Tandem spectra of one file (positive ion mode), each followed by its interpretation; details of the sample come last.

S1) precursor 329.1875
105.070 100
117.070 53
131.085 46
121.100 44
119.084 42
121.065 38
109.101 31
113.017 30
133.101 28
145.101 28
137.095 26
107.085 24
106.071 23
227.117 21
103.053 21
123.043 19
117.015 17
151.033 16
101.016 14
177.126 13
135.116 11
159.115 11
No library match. No formula scored well. By mass alone: 145.101 C11H13+, 131.085 C10H11+, 121.065 C8H9O+, 117.070 C9H9+, 109.101 C8H13+, 107.085 C8H11+, 105.070 C8H9+. tR 582 s.

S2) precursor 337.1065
221.059 100 C15H9O2+ (C5H8O3 lost)
265.048 85 C16H9O4+ (C4H8O lost)
231.080 74 C17H11O+ (C3H6O4 lost)
249.054 72 C16H9O3+ (C4H8O2 lost)
204.092 61
203.085 59 C16H11+ (C4H6O5 lost)
232.089 44
276.074 41
109.065 41 C7H9O+
291.100 40 C19H15O3+ (CH2O2 lost)
107.085 40 C8H11+
229.100 37 C18H13+ (C2H4O5 lost)
245.097 34 C18H13O+ (C2H4O4 lost)
133.027 33 C8H5O2+
249.087 29
165.068 26 C13H9+ (C7H8O5 lost)
248.078 26
153.067 26
259.072 25
257.094 22 C19H13O+ (CH4O4 lost)
251.069 20 C16H11O3+ (C4H6O2 lost)
215.086 20 C17H11+ (C3H6O5 lost)
C20H17O5+; most likely C20H16O5 as [M+H]+. No structure assigned. tR 571 s.
Structure candidates for C20H16O5 [M+H]+, most likely first: COc1cccc2c1C(=O)c1ccc3c(c1C2=O)C(=O)CC(C)(O)C3: 5% | Fujianmycin B, COc1cccc2c1C(=O)c1ccc3c(c1C2=O)C(=O)CC(C)C3O: 5% | C=C1OC(=O)c2cc(-c3ccc(C(=O)C(C)C)c(C(=O)O)c3)ccc21: 3% | other: 87%

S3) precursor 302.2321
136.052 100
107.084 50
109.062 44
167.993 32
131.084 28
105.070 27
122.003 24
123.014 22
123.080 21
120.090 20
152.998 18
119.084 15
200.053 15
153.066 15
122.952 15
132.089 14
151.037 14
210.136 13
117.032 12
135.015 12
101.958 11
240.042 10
Ion formula probably C16H32NO4+. Some main peaks are unassigned, so the spectrum may be mixed. tR 553 s.

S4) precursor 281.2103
105.070 100 C8H9+ (C9H20O3 lost)
151.054 78
169.067 45
117.070 39 C9H9+ (C8H20O3 lost)
107.085 37 C8H11+ (C9H18O3 lost)
155.063 35
121.099 34
151.109 25
119.084 25 C9H11+ (C8H18O3 lost)
153.067 24
107.048 24 C7H7O+ (C10H22O2 lost)
121.027 20 C7H5O2+ (C10H24O lost)
135.980 18
208.121 18
108.082 16
197.060 15
159.113 13
117.033 13 C8H5O+ (C9H24O2 lost)
209.130 11
123.044 10 C7H7O2+ (C10H22O lost)
141.066 8
Ion formula probably C17H29O3+. tR 594 s.

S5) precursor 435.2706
147.044 100 C9H7O2+
133.101 37
119.048 29 C8H7O+
107.086 23 C8H11+
159.115 18 C12H15+
119.084 16 C9H11+
111.115 15
149.097 14 C10H13O+
173.132 14 C13H17+
109.101 14 C8H13+
121.098 12
131.084 11
105.069 10 C8H9+
171.114 10
123.079 9
213.159 9
143.085 9 C11H11+
255.063 9
183.119 9
161.133 9 C12H17+
263.179 9 C20H23+ (C3H17NaO6 lost)
111.081 9 C7H11O+
[M+Na]+ of C23H40O6; a weak lead is CC(=CC(C)CC(CO)CC(C)CC(C)C(C)O)C=C(CC(C)C(=O)O)C(=O)O or something close to it. tR 586 s.
Structure candidates for C23H40O6 [M+Na]+, most likely first: CC(=CC(C)CC(CO)CC(C)CC(C)C(C)O)C=C(CC(C)C(=O)O)C(=O)O: 43% | other: 57%

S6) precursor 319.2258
121.101 100
107.085 92 C8H11+
105.069 82 C8H9+
119.084 81 C9H11+
109.084 53
117.071 52 C9H9+
156.094 48
147.116 45 C11H15+ (C9H16O3 lost)
229.103 43
215.132 40
231.080 38
189.068 34
109.097 32
160.052 30
171.117 29 C13H15+ (C7H16O3 lost)
276.079 29
142.078 26
131.084 26 C10H11+ (C10H20O3 lost)
259.071 25
121.065 24 C8H9O+ (C12H22O2 lost)
133.100 23
225.155 23
C20H31O3+; most likely C20H30O3 as [M+H]+. No structure assigned. tR 574 s.

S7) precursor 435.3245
107.085 100 C8H11+
131.085 99 C10H11+
147.116 97 C11H15+
109.101 84 C8H13+
145.102 79
159.115 78
119.085 67 C9H11+
105.070 66 C8H9+
143.086 64 C11H11+
133.100 59
149.095 58 C10H13O+
201.163 44 C15H21+
111.078 44
209.131 43 C16H17+
144.093 42
109.064 40 C7H9O+
121.065 34 C8H9O+
157.100 32 C12H13+
197.128 30
123.116 29 C9H15+
117.069 28 C9H9+
190.096 27
Ion formula probably C30H43O2+. tR 589 s.

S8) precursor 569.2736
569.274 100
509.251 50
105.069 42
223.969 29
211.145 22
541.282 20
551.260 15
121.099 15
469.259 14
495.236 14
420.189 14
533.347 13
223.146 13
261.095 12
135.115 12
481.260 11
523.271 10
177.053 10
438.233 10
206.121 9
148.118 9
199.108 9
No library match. No formula scored well. Mass differences fit H2O to 551.260, C2H4O2 to 509.251. tR 588 s.

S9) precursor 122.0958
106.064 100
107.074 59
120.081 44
Tentatively N,N-Dimethylaniline, CN(C)c1ccccc1 (C8H11N, [M+H]+). tR 567 s.

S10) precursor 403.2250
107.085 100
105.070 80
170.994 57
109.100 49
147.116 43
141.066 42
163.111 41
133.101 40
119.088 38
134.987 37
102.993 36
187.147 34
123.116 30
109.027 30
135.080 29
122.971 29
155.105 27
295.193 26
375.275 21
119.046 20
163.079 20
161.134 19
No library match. No formula scored well. By mass alone: 107.085 C8H11+, 105.070 C8H9+. tR 569 s.

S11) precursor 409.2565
107.085 100 C8H11+
335.211 63
119.084 60
147.078 52 C8H12NaO+
163.108 51 C9H16NaO+
186.104 49
189.087 49 C10H14NaO2+
125.058 48 C5H10NaO2+
305.114 44
131.084 44
130.075 42
111.078 42 C5H12NaO+
130.995 41 C2H4NaO5+
109.064 40 C7H9O+
105.069 36 C8H9+
259.143 36
157.100 35 C12H13+
173.132 34 C13H17+
160.087 34
167.028 34
159.117 32 C12H15+
215.142 32
Ion formula probably C21H38NaO6+. This ion alone may not settle the call. tR 555 s.

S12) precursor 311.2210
105.070 100 C8H9+
109.065 65 C7H9O+
167.086 59 C13H11+ (C5H20O4 lost)
107.083 55
133.101 54
117.071 45 C9H9+ (C9H22O4 lost)
152.011 43
119.084 41 C9H11+ (C9H20O4 lost)
124.081 37
142.074 35
147.116 31 C11H15+ (C7H16O4 lost)
131.082 24
145.101 23 C11H13+ (C7H18O4 lost)
173.132 23
153.126 20 C10H17O+ (C8H14O3 lost)
169.100 19 C13H13+ (C5H18O4 lost)
166.074 17
106.071 17
147.078 16
141.015 15
249.971 15
104.064 14
C18H31O4+; most likely C18H30O4 as [M+H]+. No structure assigned. tR 590 s.

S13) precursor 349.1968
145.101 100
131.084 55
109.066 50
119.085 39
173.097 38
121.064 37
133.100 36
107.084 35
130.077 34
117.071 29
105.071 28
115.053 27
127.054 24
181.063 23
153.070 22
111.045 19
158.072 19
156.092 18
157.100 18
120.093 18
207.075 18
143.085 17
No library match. Tentative formulas, best first: C15H29N2O7+, score 0.21. By mass alone: 145.101 C11H13+, 127.054 C10H7+, 117.071 C9H9+, 109.066 C7H9O+, 105.071 C8H9+. tR 560 s.

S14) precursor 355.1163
279.063 100 C17H11O4+ (C3H8O2 lost)
295.059 53 C17H11O5+ (C3H8O lost)
251.072 41
283.059 21 C16H11O5+ (C4H8O lost)
195.080 18 C14H11O+ (C6H8O5 lost)
223.074 18 C15H11O2+ (C5H8O4 lost)
267.065 18 C16H11O4+ (C4H8O2 lost)
135.044 16 C8H7O2+
165.068 16 C13H9+ (C7H10O6 lost)
137.092 16
227.069 14 C14H11O3+ (C6H8O3 lost)
133.101 14
282.051 13
285.080 13
167.086 12 C13H11+ (C7H8O6 lost)
129.064 12
183.079 12 C13H11O+ (C7H8O5 lost)
297.080 11
241.082 11
307.048 11
226.060 11
123.079 10 C8H11O+
Ion formula probably C20H19O6+. tR 553 s.

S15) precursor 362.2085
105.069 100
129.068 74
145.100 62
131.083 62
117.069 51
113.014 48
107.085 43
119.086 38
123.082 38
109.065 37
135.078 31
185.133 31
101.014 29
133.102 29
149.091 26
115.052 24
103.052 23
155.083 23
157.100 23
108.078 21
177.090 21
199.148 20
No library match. No formula scored well. By mass alone: 149.091 C5H13N2O3+, 145.100 C11H13+, 119.086 C9H11+, 117.069 C9H9+. tR 563 s.

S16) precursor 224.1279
103.054 100 C8H7+ (C4H11NO3 lost)
120.055 19
176.056 15
167.077 12
129.071 11
179.083 8
194.101 8
117.057 7
105.069 7 C8H9+ (C4H9NO3 lost)
143.069 5 C7H11O3+ (C5H7N lost)
183.088 5
Ion formula probably C12H18NO3+. tR 577 s.

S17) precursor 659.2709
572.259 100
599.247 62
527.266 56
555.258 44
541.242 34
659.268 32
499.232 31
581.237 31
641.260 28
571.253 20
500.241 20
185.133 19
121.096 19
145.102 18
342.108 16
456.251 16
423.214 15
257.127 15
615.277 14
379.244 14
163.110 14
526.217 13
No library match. Tentative formulas, best first: C35H39N4O9+, score 0.14. Mass differences fit H2O to 641.260, CO2 to 615.277, C2H4O2 to 599.247. By mass alone: 145.102 C11H13+. tR 551 s.

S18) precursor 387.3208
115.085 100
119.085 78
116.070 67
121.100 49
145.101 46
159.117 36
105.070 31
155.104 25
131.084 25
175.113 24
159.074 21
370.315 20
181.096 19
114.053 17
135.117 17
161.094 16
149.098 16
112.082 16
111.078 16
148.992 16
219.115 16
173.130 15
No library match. Tentative formulas, best first: C21H43N2O4+, score 0.35. By mass alone: 159.117 C12H15+, 145.101 C11H13+, 135.117 C10H15+, 116.070 C5H10NO2+, 115.085 C5H11N2O+, 105.070 C8H9+. tR 587 s.

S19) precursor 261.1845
105.069 100 C8H9+ (C9H16O2 lost)
133.101 45
143.088 29
109.065 25 C7H9O+ (C10H16O lost)
117.069 23 C9H9+ (C8H16O2 lost)
104.059 22
184.090 20
107.085 19 C8H11+ (C9H14O2 lost)
134.104 17
190.077 16
145.102 15 C11H13+ (C6H12O2 lost)
161.060 14 C10H9O2+ (C7H16 lost)
144.092 13
119.084 13 C9H11+ (C8H14O2 lost)
149.097 13
197.138 13
137.059 12 C8H9O2+ (C9H16 lost)
129.067 10
153.070 10
155.087 9
116.059 9
179.045 8
Ion formula probably C17H25O2+. tR 585 s.

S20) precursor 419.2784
105.070 100 C8H9+
107.085 98 C8H11+
133.101 71
111.081 60 C7H11O+
121.099 59
159.116 56 C12H15+
109.102 50 C8H13+
131.085 44 C10H11+
109.065 43 C7H9O+
117.067 42
119.085 42 C9H11+
137.058 41
108.043 36
199.148 36 C15H19+
211.147 36 C16H19+
110.060 34
236.043 33
147.116 33 C11H15+
135.079 32 C9H11O+
171.116 32 C13H15+
129.069 29 C10H9+
167.070 28 C9H11O3+
Ion formula probably C25H39O5+. tR 557 s.

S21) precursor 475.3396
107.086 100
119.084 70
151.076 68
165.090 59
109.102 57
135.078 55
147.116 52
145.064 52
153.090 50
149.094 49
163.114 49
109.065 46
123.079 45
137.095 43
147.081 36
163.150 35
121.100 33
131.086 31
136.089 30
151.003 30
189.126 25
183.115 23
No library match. Tentative formulas, best first: C27H48NaO5+, score 0.08. By mass alone: 147.116 C11H15+, 131.086 C10H11+, 109.102 C8H13+, 107.086 C8H11+. tR 580 s.

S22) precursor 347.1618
107.085 100 C8H11+
109.065 88 C7H9O+
135.116 85 C10H15+
119.084 74 C9H11+
105.070 70 C8H9+
117.069 68 C9H9+
131.086 51 C10H11+
135.078 44
143.084 41 C11H11+
133.100 35
171.118 34
301.038 33
155.079 29
109.100 29 C8H13+
140.061 26
166.135 24
230.035 22
153.070 21 C12H9+ (C6H19KO4 lost)
147.116 19 C11H15+
126.985 19
111.081 18 C7H11O+
145.102 18 C11H13+
Ion formula probably C18H28KO4+. This ion alone may not settle the call. tR 561 s.

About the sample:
Organism or sample type: Oldenlandia diffusa
MS platform: 6545 Q-TOF LC/MS
Preparation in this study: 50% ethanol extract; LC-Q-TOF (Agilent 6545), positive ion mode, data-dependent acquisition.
Extract: 50% ethanol
Material: herbal medicine (traditional Chinese medicine) extract
Project: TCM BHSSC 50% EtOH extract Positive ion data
